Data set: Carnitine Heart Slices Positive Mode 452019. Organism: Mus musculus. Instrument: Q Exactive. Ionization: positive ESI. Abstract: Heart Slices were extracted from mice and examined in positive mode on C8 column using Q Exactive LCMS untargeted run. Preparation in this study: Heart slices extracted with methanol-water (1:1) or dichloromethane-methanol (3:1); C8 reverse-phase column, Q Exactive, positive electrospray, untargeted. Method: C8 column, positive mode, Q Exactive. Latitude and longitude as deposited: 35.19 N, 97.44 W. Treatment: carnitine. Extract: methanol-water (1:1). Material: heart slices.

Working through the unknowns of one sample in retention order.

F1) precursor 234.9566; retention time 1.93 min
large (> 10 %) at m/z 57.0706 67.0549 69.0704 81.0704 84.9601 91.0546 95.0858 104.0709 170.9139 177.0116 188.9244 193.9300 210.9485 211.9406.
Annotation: Probably not a sample metabolite as such: iron adduct ion, FeC5H8N2O3Cl+. This scan alone may not settle the call. (p = 0.77)

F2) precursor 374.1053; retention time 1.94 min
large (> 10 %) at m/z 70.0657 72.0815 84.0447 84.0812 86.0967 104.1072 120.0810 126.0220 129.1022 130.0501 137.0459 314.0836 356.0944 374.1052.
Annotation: [M+Na]+ of C13H21NO10; a weak lead is CC(=O)NC1C(O)CC(O)(C(=O)O)OC1C(O)C(CO)OC(C)=O or something close to it. This scan alone may not settle the call. (p = 0.51).
Peak assignments: 70.0657 C4H8N+; 72.0815 C4H10N+; 84.0447 C4H6NO+; 84.0812 C5H10N+; 86.0967 C5H12N+; 104.1072 C5H14NO+; 120.0810 C8H10N+; 130.0501 C5H8NO3+; 356.0944 C13H19NNaO9+ (H2O lost); 374.1052 precursor
Possible structures for C13H21NO10 [M+Na]+ (probability): 0.30 N-Acetyl-9-O-acetylneuraminic acid, CC(=O)NC1C(O)CC(O)(C(=O)O)OC1C(O)C(O)COC(C)=O; 0.10 7-O-Acetyl-N-acetylneuraminic acid, CC(=O)NC1C(O)CC(O)(C(=O)O)OC1C(OC(C)=O)C(O)CO; 0.05 CC(=O)NC1C(OC(C)=O)CC(O)(C(=O)O)OC1C(O)C(O)CO; 0.05 CC(=O)NC1C(O)CC(O)(C(=O)O)OC1C(O)C(CO)OC(C)=O; 0.50 other

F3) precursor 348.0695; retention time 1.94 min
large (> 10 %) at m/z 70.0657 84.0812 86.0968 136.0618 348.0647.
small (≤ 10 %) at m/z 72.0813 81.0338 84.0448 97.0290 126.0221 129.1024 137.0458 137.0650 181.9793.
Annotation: Likely adenosine 5'-monophosphate, Nc1ncnc2c1ncn2C1OC(COP(=O)(O)O)C(O)C1O (C10H14N5O7P, [M+H]+). (p = 0.75).
Peak assignments: 70.0657 C4H8N+; 72.0813 C4H10N+; 81.0338 C5H5O+; 84.0448 C4H6NO+; 84.0812 C5H10N+; 86.0968 C5H12N+; 97.0290 C5H5O2+; 129.1024 C6H13N2O+; 137.0458 C5H5N4O+
Possible structures for C10H14N5O7P [M+H]+ (probability): 0.75 adenosine 5'-monophosphate, Nc1ncnc2c1ncn2C1OC(COP(=O)(O)O)C(O)C1O; 0.03 2'-Adenylic acid, Nc1ncnc2c1ncn2C1OC(CO)C(O)C1OP(=O)(O)O; 0.22 other

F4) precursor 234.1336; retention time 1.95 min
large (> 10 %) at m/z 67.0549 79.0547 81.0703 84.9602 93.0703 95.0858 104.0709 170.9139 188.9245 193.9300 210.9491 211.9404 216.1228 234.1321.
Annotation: Ion formula probably C10H20NO5+. This spectrum alone may not be enough to confirm it.

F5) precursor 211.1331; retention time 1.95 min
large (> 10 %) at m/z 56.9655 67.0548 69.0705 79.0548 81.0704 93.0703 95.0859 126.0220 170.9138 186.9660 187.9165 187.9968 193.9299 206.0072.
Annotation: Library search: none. Formula: undetermined. Low-mass fragments fit 95.0859 C7H11+, 93.0703 C7H9+, 81.0704 C6H9+, 79.0548 C6H7+, 69.0705 C5H9+, 67.0548 C5H7+.

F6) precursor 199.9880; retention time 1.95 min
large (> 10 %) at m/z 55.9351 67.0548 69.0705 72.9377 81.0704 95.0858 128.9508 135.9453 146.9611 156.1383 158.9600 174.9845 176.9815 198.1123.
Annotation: Reads as inorganic or metal-containing ion. This scan alone may not settle the call. (p = 0.78)

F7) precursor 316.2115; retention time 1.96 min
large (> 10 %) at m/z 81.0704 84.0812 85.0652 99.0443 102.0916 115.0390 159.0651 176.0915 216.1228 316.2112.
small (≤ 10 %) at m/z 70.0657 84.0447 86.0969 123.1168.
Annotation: Tentatively COC(=O)CCC(=O)OCCN1C(C)(C)CC(O)CC1(C)C (C16H29NO5, [M+H]+). (p = 0.52).
Peak assignments: 70.0657 C4H8N+; 81.0704 C6H9+; 84.0447 C4H6NO+; 84.0812 C5H10N+; 85.0652 C5H9O+; 86.0969 C5H12N+; 99.0443 C5H7O2+; 102.0916 C5H12NO+; 115.0390 C5H7O3+; 123.1168 C9H15+; 159.0651 C7H11O4+; 176.0915 C7H14NO4+; 216.1228 C10H18NO4+; 316.2112 precursor
Possible structures for C16H29NO5 [M+H]+ (probability): 0.52 COC(=O)CCC(=O)OCCN1C(C)(C)CC(O)CC1(C)C; 0.04 CC1(C)CC(O)CC(C)(C)N1CCOC(=O)CCCC(=O)O (in silico); 0.44 other

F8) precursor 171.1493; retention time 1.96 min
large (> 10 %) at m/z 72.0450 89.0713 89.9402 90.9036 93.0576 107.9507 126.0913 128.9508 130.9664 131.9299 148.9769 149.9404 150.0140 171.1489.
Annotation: Ion formula probably C9H19N2O+. This scan alone may not settle the call.
